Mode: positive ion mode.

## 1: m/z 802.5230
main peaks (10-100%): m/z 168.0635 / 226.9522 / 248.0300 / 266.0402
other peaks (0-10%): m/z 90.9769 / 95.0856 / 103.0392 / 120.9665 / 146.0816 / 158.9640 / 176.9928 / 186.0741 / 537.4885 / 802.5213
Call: Tentative composition C40H78NNaO11P+. Likely class: Glycerophospholipids. Eluted at 459 s.
Peak assignments: 103.0392: C4H7O3+; 146.0816: C6H12NO3+; 168.0635: C6H11NNaO3+; 186.0741: C6H13NNaO4+; 248.0300: C6H12NNaO6P+; 266.0402: C6H14NNaO7P+; 802.5213: precursor
Candidates for C40H78NO11P [M+Na]+, with the chance of each: CCCCCCCCCCCCCCCC(=O)OC(COC(=O)CCCCCCCCCCCCCC)COP(=O)(O)OCC(O)COC(=O)C(C)N (in silico): 0.16; other: 0.84

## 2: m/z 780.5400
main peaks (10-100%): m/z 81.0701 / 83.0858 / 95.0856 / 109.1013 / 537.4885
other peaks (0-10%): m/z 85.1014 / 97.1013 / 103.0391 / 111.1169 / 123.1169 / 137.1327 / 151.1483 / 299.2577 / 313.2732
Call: Low-mass fragments fit 123.1169 C9H15+, 109.1013 C8H13+, 97.1013 C7H13+, 95.0856 C7H11+, 85.1014 C6H13+, 83.0858 C6H11+, 81.0701 C6H9+. Eluted at 460 s.

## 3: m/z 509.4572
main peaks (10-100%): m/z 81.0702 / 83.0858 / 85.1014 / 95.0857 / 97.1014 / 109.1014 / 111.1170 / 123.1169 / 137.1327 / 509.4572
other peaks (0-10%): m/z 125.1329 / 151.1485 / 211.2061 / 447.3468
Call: Tentative composition C32H61O4+. Possibly formed in the source. Eluted at 461 s.
Peak assignments: 81.0702: C6H9+; 83.0858: C6H11+; 85.1014: C6H13+; 95.0857: C7H11+; 97.1014: C7H13+; 109.1014: C8H13+; 111.1170: C8H15+; 123.1169: C9H15+; 125.1329: C9H17+; 137.1327: C10H17+; 151.1485: C11H19+; 211.2061: C14H27O+; 509.4572: precursor

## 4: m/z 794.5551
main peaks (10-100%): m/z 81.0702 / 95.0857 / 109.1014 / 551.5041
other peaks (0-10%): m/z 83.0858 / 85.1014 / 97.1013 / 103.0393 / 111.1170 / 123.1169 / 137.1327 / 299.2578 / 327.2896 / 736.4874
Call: Low-mass fragments fit 123.1169 C9H15+, 109.1014 C8H13+, 97.1013 C7H13+, 95.0857 C7H11+, 83.0858 C6H11+, 81.0702 C6H9+. Eluted at 461 s.

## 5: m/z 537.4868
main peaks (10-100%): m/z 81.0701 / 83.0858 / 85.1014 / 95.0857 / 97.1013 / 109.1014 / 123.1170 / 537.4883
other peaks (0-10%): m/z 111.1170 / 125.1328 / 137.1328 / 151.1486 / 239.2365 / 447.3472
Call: Candidate ion formulas, none certain: C34H65O4+ (91% of fragment height). Under C34H65O4+: fragments: 239.2365 C16H31O+, 151.1486 C11H19+, 137.1328 C10H17+, 125.1328 C9H17+, 123.1170 C9H15+, 111.1170 C8H15+, 109.1014 C8H13+, 97.1013 C7H13+, 95.0857 C7H11+, 85.1014 C6H13+, 83.0858 C6H11+, 81.0701 C6H9+. Eluted at 461 s.

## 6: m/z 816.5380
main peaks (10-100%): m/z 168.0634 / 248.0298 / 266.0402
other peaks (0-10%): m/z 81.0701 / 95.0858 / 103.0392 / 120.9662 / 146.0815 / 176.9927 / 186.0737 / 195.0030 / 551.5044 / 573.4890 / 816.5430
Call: Tentative composition C41H80NNaO11P+. Eluted at 462 s.
Peak assignments: 103.0392: C4H7O3+; 168.0634: C6H11NNaO3+; 248.0298: C6H12NNaO6P+; 266.0402: C6H14NNaO7P+; 816.5430: precursor
Candidates for C41H80NO11P [M+Na]+, with the chance of each: CCCCCCCCCCCCCCCC(=O)OCC(COP(=O)(O)OCCNC(=O)OCCOC)OC(=O)CCCCCCCCCCCCCCC: 0.29; other: 0.71

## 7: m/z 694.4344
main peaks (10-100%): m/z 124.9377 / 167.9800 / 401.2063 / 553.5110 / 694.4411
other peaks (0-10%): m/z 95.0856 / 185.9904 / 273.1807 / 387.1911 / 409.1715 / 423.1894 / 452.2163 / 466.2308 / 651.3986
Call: Low-mass fragments fit 95.0856 C7H11+. Eluted at 462 s.

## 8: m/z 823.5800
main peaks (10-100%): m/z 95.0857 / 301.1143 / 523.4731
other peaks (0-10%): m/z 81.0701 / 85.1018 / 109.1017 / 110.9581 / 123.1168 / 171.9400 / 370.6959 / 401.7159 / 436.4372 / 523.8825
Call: [M+H]+ of C42H83N2O11P; a weak lead is CCCCCCCCCCCCCCC(=O)OCC(COP(=O)(O)OCC(O)COC(=O)C(N)CCCCN)OC(=O)CCCCCCCCCCCCCC or something close to it. Likely class: Glycerophospholipids. Eluted at 465 s.
Peak assignments: 81.0701: C6H9+; 85.1018: C6H13+; 95.0857: C7H11+; 109.1017: C8H13+; 123.1168: C9H15+
Candidates for C42H83N2O11P [M+H]+, with the chance of each: CCCCCCCCCCCCCCC(=O)OCC(COP(=O)(O)OCC(O)COC(=O)C(N)CCCCN)OC(=O)CCCCCCCCCCCCCC: 0.32; CC(C)CCCCCCCCCCCC(=O)OCC(COP(=O)(O)OCC(O)COC(=O)C(N)CCCCN)OC(=O)CCCCCCCCCCCC(C)C (in silico): 0.06; other: 0.62

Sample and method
Species: Bacillus subtilis
Acquired on: Q Exactive
Study design: Bacillus subtilis ALBA01 was compared before (pre-ST) and after (post-ST) coculture with the soil fungus Setophoma terrestris, along with a B. subtilis 3610 wild type and a surfactin (srfAA) knockout. Cells and cell-free supernatants were profiled by LC-MS/MS to find metabolite differences, notably lipopeptides.
Preparation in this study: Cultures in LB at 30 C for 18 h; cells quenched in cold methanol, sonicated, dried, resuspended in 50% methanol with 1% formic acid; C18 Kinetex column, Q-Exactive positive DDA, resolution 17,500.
This injection: medium: LB
Study: Bacilus subtilis fungus interaction II
